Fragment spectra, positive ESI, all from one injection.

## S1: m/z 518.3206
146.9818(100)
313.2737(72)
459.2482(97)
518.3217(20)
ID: Tentatively the lipid LPC 16:0 (C24H50NO7P, [M+Na]+). (p = 0.64). RT 7.3 min.
Peak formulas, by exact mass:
- 518.3217: precursor
- 459.2482: C21H41NaO7P+ loss of C3H9N
- 313.2737: C19H37O3+
- 146.9818: C2H5NaO4P+

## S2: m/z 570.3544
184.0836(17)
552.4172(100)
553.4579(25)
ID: Composition C30H53NO7P+; not identified further. A better scan would help confirm this. Much of the strong signal is not assigned to this ion. RT 7.4 min.

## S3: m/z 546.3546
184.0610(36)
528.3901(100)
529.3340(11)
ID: Best ion formula, uncertain: C28H53NO7P+. A better scan would help confirm this. Much of the strong signal is not assigned to this ion. RT 7.4 min.

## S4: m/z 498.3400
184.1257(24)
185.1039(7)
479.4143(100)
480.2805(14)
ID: Best ion formula, uncertain: C27H48NO7+. A better scan would help confirm this. Much of the strong signal is not assigned to this ion. RT 7.5 min.

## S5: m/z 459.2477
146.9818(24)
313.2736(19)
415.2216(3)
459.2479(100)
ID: [M+Na]+ of C21H41O7P; a weak lead is C=COP(=O)(O)OCC(O)COC(=O)CCCCCCCCCCCCCCC or something close to it. Likely class: Glycerophospholipids. (p = 0.51). RT 7.5 min.
Candidates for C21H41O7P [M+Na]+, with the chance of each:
- C=COP(=O)(O)OCC(O)COC(=O)CCCCCCCCCCCCCCC, p=0.25
- CCCCCCCCCCCCCCCC(=O)OCC(O)COP1(=O)OCCO1 (in silico), p=0.10
- something else, p=0.65
Peak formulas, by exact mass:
- 459.2479: precursor
- 415.2216: C19H37NaO6P+ loss of C2H4O
- 313.2736: C19H37O3+
- 146.9818: C2H5NaO4P+

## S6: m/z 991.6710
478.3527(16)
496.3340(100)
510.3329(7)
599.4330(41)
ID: Composition C48H101N2O14P2+; not identified further. A better scan would help confirm this. (p = 0.96). RT 7.6 min.
Peak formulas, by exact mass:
- 510.3329: C28H49NO5P+
- 478.3527: C28H48NO5+

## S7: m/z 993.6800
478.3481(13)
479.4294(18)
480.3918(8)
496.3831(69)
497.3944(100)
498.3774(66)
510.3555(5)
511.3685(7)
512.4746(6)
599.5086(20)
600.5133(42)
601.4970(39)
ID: Best ion formula, uncertain: C48H101N2O14P2+. What was isolated is the M+2 isotope of that ion. (p = 0.62). RT 7.6 min.

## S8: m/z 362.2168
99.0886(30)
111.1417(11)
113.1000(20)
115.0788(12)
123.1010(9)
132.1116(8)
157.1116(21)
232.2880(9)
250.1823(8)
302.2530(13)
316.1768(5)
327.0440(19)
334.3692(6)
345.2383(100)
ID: Composition C17H32NO7+; not identified further. A better scan would help confirm this. RT 7.7 min.

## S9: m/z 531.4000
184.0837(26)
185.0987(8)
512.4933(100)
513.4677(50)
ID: Best ion formula, uncertain: C33H55O5+. A better scan would help confirm this. Much of the strong signal is not assigned to this ion. RT 7.8 min.

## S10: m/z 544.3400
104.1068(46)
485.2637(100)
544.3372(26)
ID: Probably LPC 20:4, C28H50NO7P, as [M+H]+. (p = 0.87). RT 7.8 min.
Peak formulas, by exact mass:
- 544.3372: precursor
- 485.2637: C25H42O7P+ loss of C3H9N
- 104.1068: C5H14NO+

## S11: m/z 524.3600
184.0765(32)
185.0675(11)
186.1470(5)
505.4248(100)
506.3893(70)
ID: Best ion formula, uncertain: C26H53NO7P+. What was isolated is the M+2 isotope of that ion. RT 7.8 min.

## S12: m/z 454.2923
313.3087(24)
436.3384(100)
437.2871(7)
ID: Best ion formula, uncertain: C21H45NO7P+. Much of the strong signal is not assigned to this ion. RT 7.9 min.

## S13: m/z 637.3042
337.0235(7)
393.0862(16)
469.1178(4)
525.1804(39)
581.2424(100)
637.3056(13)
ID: Best ion formula, uncertain: C33H51O8P2+. This ion alone may not settle the call. (p = 0.71). RT 7.9 min.
Peak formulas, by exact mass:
- 637.3056: precursor
- 581.2424: C29H43O8P2+ loss of C4H8
- 525.1804: C25H35O8P2+
- 469.1178: C21H27O8P2+
- 393.0862: C15H23O8P2+
- 337.0235: C11H15O8P2+

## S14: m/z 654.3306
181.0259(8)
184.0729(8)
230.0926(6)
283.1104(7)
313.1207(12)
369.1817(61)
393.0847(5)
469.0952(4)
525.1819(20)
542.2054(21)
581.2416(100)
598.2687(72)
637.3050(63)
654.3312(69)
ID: Best ion formula, uncertain: C33H54NO8P2+. A better scan would help confirm this. (p = 0.78). RT 7.9 min.
Peak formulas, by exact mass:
- 654.3312: precursor
- 637.3050: C33H51O8P2+ loss of NH3
- 598.2687: C29H46NO8P2+ loss of C4H8
- 581.2416: C29H43O8P2+ loss of C4H11N
- 542.2054: C25H38NO8P2+
- 525.1819: C25H35O8P2+
- 393.0847: C15H23O8P2+
- 369.1817: C19H30O5P+
- 283.1104: C21H15O+
- 230.0926: C10H17NO3P+
- 184.0729: C5H15NO4P+
- 181.0259: C5H10O5P+

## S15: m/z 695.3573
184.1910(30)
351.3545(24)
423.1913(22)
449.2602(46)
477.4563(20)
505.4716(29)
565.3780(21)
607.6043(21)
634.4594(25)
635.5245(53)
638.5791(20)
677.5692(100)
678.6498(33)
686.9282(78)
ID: Best ion formula, uncertain: C35H57N2O8P2+. This ion alone may not settle the call. RT 8.1 min.

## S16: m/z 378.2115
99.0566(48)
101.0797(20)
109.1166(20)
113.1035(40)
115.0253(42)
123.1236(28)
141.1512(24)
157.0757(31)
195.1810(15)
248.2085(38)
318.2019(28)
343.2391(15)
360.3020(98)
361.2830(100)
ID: Low-mass fragments fit 157.0757 C10H9N2+. No confident formula. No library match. RT 8.1 min.

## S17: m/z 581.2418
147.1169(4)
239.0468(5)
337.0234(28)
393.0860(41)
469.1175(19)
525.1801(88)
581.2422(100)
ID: Neutral losses: C4H8 to 525.1801. Low-mass fragments fit 147.1169 C11H15+. No confident formula. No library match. RT 8.1 min.

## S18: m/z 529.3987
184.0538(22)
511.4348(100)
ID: Composition C32H53N2O4+; not identified further. A better scan would help confirm this. Much of the strong signal is not assigned to this ion. RT 8.1 min.

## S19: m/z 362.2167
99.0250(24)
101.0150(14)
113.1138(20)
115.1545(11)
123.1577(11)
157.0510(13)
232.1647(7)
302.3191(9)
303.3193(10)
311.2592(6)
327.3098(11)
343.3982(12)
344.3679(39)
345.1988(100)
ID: Composition C17H32NO7+; not identified further. A better scan would help confirm this. RT 8.2 min.

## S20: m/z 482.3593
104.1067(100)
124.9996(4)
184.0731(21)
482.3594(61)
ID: Probably LPC O-16:0, C24H52NO6P, as [M+H]+. (p = 0.84). RT 8.3 min.
Peak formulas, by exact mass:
- 482.3594: precursor
- 184.0731: C5H15NO4P+
- 124.9996: C2H6O4P+
- 104.1067: C5H14NO+

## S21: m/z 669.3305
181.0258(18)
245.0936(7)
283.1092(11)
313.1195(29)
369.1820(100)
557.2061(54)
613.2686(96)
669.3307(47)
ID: Neutral losses: C4H8 to 613.2686. Ranked ion formulas (unconfirmed): C41H46N2NaO5+ 0.11. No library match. RT 8.4 min.

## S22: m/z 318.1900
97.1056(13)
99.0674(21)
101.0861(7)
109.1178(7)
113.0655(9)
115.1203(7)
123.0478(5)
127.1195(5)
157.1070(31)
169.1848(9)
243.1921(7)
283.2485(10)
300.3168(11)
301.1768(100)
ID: Composition C15H28NO6+; not identified further. A better scan would help confirm this. Much of the strong signal is not assigned to this ion. RT 8.5 min.

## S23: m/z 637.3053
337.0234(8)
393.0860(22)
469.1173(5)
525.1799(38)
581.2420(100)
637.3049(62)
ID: Neutral losses: C4H8 to 581.2420. Ranked ion formulas (unconfirmed): C29H49O15+ 0.88. If right, neutral C29H48O15, [M+H]+. If C29H49O15+: assigned ions: 581.2420 C25H41O15+, 525.1799 C21H33O15+, 469.1173 C17H25O15+, 393.0860 C11H21O15+, 337.0234 C7H13O15+. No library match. RT 8.5 min.

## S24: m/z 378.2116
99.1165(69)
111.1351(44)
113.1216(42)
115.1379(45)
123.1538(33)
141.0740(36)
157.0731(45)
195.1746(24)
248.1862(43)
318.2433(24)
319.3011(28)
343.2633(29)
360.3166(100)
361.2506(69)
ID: Best ion formula, uncertain: C17H32NO8+. A better scan would help confirm this. RT 8.6 min.

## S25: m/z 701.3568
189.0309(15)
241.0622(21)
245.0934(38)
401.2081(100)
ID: Best ion formula, uncertain: C35H59O10P2+. (p = 0.75). RT 8.6 min.
Peak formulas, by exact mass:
- 401.2081: C20H34O6P+
- 245.0934: C11H18O4P+
- 241.0622: C11H14O4P+
- 189.0309: C7H10O4P+

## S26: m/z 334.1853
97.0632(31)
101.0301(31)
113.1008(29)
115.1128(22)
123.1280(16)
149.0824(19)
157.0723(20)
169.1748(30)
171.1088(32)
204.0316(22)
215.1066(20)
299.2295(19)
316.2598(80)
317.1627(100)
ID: No confident formula. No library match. RT 8.7 min.

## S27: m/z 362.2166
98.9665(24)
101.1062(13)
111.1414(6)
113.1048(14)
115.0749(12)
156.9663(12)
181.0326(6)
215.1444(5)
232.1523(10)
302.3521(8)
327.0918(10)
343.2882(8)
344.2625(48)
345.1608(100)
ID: Composition C17H32NO7+; not identified further. A better scan would help confirm this. RT 8.7 min.

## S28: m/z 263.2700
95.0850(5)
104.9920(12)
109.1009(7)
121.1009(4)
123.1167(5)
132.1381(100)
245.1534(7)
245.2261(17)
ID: Best ion formula, uncertain: C14H35N2O2+. (p = 0.74). RT 8.7 min.
Peak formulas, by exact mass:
- 132.1381: C7H18NO+
- 123.1167: C9H15+
- 121.1009: C9H13+
- 109.1009: C8H13+
- 95.0850: C7H11+

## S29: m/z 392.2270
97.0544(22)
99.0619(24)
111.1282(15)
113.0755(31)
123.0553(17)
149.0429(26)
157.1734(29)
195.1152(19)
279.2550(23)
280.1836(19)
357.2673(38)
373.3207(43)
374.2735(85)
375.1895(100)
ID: Best ion formula, uncertain: C18H34NO8+. A better scan would help confirm this. RT 8.8 min.

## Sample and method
Organism: Homo sapiens
Acquired on: LTQ Velos ETD
Clinical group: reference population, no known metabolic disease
Material: blood plasma
Method: LC-MS/MS lipidomics positive mode
Data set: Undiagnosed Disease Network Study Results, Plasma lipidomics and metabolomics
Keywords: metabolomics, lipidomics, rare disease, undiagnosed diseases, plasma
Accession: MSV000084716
